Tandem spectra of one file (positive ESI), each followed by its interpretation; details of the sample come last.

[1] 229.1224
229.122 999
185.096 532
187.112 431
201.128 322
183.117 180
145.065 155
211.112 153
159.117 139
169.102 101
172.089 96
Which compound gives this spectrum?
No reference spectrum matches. Formula: undetermined. Mass differences fit H2O to 211.112, CO to 201.128, C2H2O to 187.112, CH2O2 to 183.117. By mass alone: 169.102 C13H13+, 159.117 C12H15+. Elutes at 4.0 min.

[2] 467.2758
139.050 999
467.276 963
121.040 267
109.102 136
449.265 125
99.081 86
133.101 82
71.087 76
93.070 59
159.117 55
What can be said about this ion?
Tentative composition C24H39N2O7+. A better scan would help confirm this. Elutes at 4.0 min.

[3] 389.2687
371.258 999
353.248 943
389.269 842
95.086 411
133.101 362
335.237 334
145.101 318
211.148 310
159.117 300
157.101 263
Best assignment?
[M+H-2H2O]+ of C24H40O6; probably CC(CCC(=O)O)C1CCC2C3C(O)C(O)C4CC(O)CCC4(C)C3CC(O)C12C or a near isomer. Class: Steroids and steroid derivatives. Elutes at 4.0 min.
Candidates, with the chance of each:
  11% 3beta,7alpha,12alpha-Trihydroxychol-5-en-24-oic Acid, CC(CCC(=O)O)C1CCC2C3C(O)C=C4CC(O)CCC4(C)C3CC(O)C12C as [M+H-H2O]+
  5% CC(CCC(=O)O)C1CCC2C3C(O)C(O)C4CC(O)CCC4(C)C3CC(O)C12C as [M+H-2H2O]+
  4% CC(CCC(=O)O)C1CCC2C3C(=O)C(O)C4CC(O)CCC4(C)C3CCC12C as [M+H-H2O]+
  80% not listed

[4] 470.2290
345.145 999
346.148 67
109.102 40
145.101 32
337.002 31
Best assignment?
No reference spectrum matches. Tentative formulas, best first: C25H32N3O6+ (64% of fragment height). Elutes at 4.0 min.

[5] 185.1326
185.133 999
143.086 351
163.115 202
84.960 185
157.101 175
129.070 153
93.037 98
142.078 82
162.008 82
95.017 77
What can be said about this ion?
The ion is C14H17+. Elutes at 4.0 min.

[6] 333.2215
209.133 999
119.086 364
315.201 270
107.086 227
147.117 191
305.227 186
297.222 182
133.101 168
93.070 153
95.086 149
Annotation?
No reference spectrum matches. Tentative formulas, best first: C24H29O+ (78% of fragment height). Mass differences fit CO to 305.227. By mass alone: 147.117 C11H15+, 119.086 C9H11+, 107.086 C8H11+. Elutes at 4.0 min.

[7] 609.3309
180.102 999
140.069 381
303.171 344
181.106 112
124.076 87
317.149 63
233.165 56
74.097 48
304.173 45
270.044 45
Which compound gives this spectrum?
Ion C33H45N4O7+, likely [M+H]+ of C33H44N4O7; structure open. Class: Tetrapyrroles and derivatives. Elutes at 4.1 min.
Candidates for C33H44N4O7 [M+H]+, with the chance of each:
  30% CCC1=C(C)C(Cc2[nH]c(Cc3[nH]c(CC4NC(=O)C(C)=C4CCO)c(C)c3CCC(=O)O)c(CCC(=O)O)c2C)NC1=O
  4% CC=C1C(=O)NC(Cc2[nH]c(Cc3[nH]c(=CC4NC(=O)C(C)C4CC)c(=CO)c3CCC(=O)O)c(CCC(=O)O)c2C)C1C
  4% CCC1C(=O)NC(Cc2[nH]c(Cc3[nH]c(C=C4NC(=O)C(C)C4CC)c(C)c3CCC(=O)O)c(CCC(=O)O)c2C)C1=CO
  62% not listed

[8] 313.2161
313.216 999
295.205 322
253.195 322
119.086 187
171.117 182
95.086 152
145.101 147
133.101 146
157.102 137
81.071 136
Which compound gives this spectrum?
The ion is C21H29O2+. Elutes at 4.1 min.
Candidates, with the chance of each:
  8% dydrogesterone, CC(=O)C1CCC2C3C=CC4=CC(=O)CCC4(C)C3CCC12C as [M+H]+
  5% CC(=O)C1CCC2C3CCC4CC(O)C(O)CC4(C)C3C(=O)CC12C as [M+H-2H2O]+
  87% not listed

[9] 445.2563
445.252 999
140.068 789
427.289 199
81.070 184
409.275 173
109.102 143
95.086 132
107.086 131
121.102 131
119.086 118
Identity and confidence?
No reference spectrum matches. Formula: undetermined. By mass alone: 109.102 C8H13+, 95.086 C7H11+, 81.070 C6H9+. Elutes at 4.1 min.

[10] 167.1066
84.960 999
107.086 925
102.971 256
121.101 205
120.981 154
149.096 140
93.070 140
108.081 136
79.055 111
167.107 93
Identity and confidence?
The ion is C10H15O2+. A better scan would help confirm this. Elutes at 4.1 min.

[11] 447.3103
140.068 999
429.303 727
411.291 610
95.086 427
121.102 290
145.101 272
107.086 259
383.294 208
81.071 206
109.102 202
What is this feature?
The ion is C27H43O5+. Elutes at 4.1 min.

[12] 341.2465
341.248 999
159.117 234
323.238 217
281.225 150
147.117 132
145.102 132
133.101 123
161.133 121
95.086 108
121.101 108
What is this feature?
Ion C23H33O2+, likely [M+H-2H2O]+ of C23H36O4; structure open. Class: Steroids and steroid derivatives. Elutes at 4.1 min.
Candidates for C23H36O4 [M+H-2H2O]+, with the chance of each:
  8% CC(CC(=O)O)C1CCC2C3C=CC4CC(O)CCC4(C)C3CC(O)C12C
  3% CC(CC(=O)O)C1C=CC2C3C(O)CC4CC(O)CCC4(C)C3CCC12C (in silico)
  89% not listed

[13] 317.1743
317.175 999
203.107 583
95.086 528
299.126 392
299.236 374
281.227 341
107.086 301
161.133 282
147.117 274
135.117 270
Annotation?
Tentative composition C19H25O4+. Elutes at 4.1 min.

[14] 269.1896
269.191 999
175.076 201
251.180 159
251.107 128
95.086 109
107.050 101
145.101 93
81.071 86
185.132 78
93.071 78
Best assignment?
The ion is C19H25O+. Elutes at 4.1 min.
Candidates, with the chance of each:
  18% 11-Ketoandrosterone, CC12CC(=O)C3C(CCC4CC(O)CCC43C)C1CCC2=O as [M+H-2H2O]+
  9% CC12CCC3C(CCC4CC=CCC43C=O)C1CCC2=O as [M+H-H2O]+
  5% CC12CCC3C(CC=C4CC(O)CCC43C)C1C=CC2=O as [M+H-H2O]+
  68% not listed

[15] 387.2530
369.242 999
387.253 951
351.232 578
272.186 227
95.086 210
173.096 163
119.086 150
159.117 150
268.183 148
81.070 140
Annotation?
The ion is C24H35O4+. Class: Steroids and steroid derivatives. Elutes at 4.2 min.
Candidates, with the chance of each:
  20% 12alpha-hydroxy-3-oxochola-4,6-dien-24-oate, CC(CCC(=O)O)C1CCC2C3C=CC4=CC(=O)CCC4(C)C3CC(O)C12C as [M+H]+
  6% 3alpha,12alpha-Dihydroxy-6-oxo-5beta-chol-7-en-24-oic Acid, CC(CCC(=O)O)C1CCC2C3=CC(=O)C4CC(O)CCC4(C)C3CC(O)C21C as [M+H-H2O]+
  74% not listed

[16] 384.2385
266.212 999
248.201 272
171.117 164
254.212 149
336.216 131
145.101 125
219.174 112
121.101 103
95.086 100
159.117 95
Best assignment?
Tentative composition C20H34NO6+. Elutes at 4.2 min.

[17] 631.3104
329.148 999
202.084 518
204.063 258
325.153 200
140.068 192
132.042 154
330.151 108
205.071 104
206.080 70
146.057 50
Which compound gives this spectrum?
Tentative composition C33H44N4NaO7+. Elutes at 4.3 min.
Candidates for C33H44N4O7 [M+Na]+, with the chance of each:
  25% CCC1=C(C)C(Cc2[nH]c(Cc3[nH]c(CC4NC(=O)C(C)=C4CCO)c(C)c3CCC(=O)O)c(CCC(=O)O)c2C)NC1=O
  75% not listed

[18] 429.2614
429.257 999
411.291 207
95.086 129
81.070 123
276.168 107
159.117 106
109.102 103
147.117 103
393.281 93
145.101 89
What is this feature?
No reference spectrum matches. Formula: undetermined. By mass alone: 159.117 C12H15+, 95.086 C7H11+, 81.070 C6H9+. Elutes at 4.3 min.

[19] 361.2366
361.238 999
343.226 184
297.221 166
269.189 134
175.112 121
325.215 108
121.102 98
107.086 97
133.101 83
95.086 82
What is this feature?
Ion C22H33O4+, likely [M+H]+ of C22H32O4; structure open. Elutes at 4.3 min.
Candidates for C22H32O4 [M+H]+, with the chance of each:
  9% CC(C(=O)O)C1CCC2C3CCC4CC5CCC4(C)C3(O5)C(=O)CC12C
  4% CC(C(=O)O)C1CCC2C3CCC4CC(=O)CCC4(C)C3C(=O)CC12C
  3% CC(C(=O)O)C1CCC2C3CC(=O)C4CC(=O)CCC4(C)C3CCC12C (in silico)
  84% not listed

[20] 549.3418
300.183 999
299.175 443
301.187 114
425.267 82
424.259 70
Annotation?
Ion C32H45N4O4+, likely [M+H]+ of C32H44N4O4; structure open. A better scan would help confirm this. Elutes at 4.3 min.

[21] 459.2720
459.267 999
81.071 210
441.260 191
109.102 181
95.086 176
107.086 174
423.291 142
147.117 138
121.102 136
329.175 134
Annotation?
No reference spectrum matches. Formula: undetermined. By mass alone: 109.102 C8H13+, 95.086 C7H11+, 81.071 C6H9+. Elutes at 4.3 min.

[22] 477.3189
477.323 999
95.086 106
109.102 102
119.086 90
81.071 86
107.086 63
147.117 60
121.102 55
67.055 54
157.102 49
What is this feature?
Tentative composition C28H45O6+. Another ion of the same compound would help confirm this. Elutes at 4.3 min.

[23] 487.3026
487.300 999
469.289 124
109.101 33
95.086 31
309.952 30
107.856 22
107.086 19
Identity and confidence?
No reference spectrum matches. Formula: undetermined. By mass alone: 109.101 C8H13+, 107.086 C8H11+, 95.086 C7H11+. Elutes at 4.4 min.

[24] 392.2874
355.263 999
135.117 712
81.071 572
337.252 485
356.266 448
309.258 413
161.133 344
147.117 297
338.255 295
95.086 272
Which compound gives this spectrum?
The ion is C24H39O4+. Class: Steroids and steroid derivatives. What was isolated is the M+1 isotope of that ion. Elutes at 4.4 min.

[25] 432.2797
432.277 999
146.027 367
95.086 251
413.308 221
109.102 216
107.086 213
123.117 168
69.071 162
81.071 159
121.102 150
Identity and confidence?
Tentative composition C24H40NaO5+. What was isolated is the M+1 isotope of that ion. Elutes at 4.4 min.

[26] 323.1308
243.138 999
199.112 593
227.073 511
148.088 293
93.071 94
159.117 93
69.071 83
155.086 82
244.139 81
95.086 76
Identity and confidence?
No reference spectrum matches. Tentative formulas, best first: C17H23O4S+ (77% of fragment height). If right, neutral C17H22O4S, [M+H]+. By mass alone: 159.117 C12H15+, 155.086 C12H11+, 93.071 C7H9+. Elutes at 4.4 min.

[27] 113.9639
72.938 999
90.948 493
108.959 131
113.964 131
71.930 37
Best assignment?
Probably not a sample metabolite as such: iron adduct ion, FeC2H4NO+. Elutes at 4.4 min.

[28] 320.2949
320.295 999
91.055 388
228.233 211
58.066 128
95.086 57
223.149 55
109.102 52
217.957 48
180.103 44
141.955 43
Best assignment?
Ion C21H38NO+, likely [M]+ of C21H38NO; structure open. Class: Benzene and substituted derivatives. Elutes at 4.5 min.
Candidates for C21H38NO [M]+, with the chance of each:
  49% benzyl-(12-hydroxydodecyl)-dimethylazanium, C[N+](C)(CCCCCCCCCCCCO)Cc1ccccc1
  8% benzyl-(11-hydroxydodecyl)-dimethylazanium, CC(O)CCCCCCCCCC[N+](C)(C)Cc1ccccc1
  5% benzyl-(2-hydroxydodecyl)-dimethylazanium, CCCCCCCCCCC(O)C[N+](C)(C)Cc1ccccc1
  38% not listed

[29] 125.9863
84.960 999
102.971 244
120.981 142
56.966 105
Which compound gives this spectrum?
Probably not a sample metabolite as such: calcium adduct ion, CaC3H4NO2+. Elutes at 4.5 min.

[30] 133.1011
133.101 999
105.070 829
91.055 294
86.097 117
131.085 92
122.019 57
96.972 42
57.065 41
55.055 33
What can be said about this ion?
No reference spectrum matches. Formula: undetermined. Mass differences fit C2H4 to 105.070, C3H6 to 91.055. By mass alone: 131.085 C10H11+, 105.070 C8H9+, 91.055 C7H7+. Often a marker: 91.055 (benzyl or tropylium); isomers are possible. Elutes at 4.5 min.

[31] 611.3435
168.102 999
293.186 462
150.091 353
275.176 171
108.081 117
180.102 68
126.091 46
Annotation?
Tentative composition C33H47N4O7+. Class: Tetrapyrroles and derivatives. Elutes at 4.5 min.

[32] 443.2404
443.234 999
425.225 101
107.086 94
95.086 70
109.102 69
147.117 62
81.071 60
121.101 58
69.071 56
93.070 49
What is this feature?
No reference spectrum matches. Formula: undetermined. By mass alone: 109.102 C8H13+, 107.086 C8H11+, 95.086 C7H11+. Elutes at 4.5 min.

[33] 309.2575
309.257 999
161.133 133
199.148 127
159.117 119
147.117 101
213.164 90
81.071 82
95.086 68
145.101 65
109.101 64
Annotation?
Tentative composition C23H33+. This spectrum alone may not be enough to confirm it. Elutes at 4.5 min.

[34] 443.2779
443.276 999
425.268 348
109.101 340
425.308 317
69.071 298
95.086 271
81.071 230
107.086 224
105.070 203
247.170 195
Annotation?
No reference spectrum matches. Formula: undetermined. Mass differences fit H2O to 425.268. By mass alone: 109.101 C8H13+, 95.086 C7H11+, 69.071 C5H9+. Elutes at 4.5 min.

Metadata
Source: Rattus norvegicus
Acquired on: Q Exactive
Extract: methanol-water methanol-water (1:1)
Method: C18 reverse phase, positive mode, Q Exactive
Treatment: prebiotic diet (GOS and polydextrose)
Material: feces
Time: time point 4
Strain: Sprague Dawley
Sleep: ad libitum
Latitude and longitude as deposited: 42.06 N, 87.67 W
Title: ONR Primary - Stool and Plasma
